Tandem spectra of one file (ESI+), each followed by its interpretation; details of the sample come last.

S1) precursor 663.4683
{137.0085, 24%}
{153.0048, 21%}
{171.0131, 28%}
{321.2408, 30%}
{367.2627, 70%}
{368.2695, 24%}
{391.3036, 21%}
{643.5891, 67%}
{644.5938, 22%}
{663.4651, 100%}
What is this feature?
Ion formula probably C33H68NaO11+. Another ion of the same compound would help confirm this. RT = 6.8 min

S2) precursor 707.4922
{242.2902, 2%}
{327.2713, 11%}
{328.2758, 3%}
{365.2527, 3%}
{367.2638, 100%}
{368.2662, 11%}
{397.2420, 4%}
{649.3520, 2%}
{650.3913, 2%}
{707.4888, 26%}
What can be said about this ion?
Ion formula probably C35H72NaO12+. Another ion of the same compound would help confirm this. Confidence 0.70. RT = 6.8 min

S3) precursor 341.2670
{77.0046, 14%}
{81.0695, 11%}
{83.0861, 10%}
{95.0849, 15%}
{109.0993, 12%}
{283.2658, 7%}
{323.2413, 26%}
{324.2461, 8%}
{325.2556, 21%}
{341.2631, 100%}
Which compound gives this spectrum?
Fragments with one fitting formula: 95.0849 C7H11+, 83.0861 C6H11+, 81.0695 C6H9+. RT = 6.8 min

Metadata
Instrument: maXis
Study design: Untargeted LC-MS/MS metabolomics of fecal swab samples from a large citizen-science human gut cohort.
Run type: blank
Title: AmericanGut3K dataset
Tags: Fecal
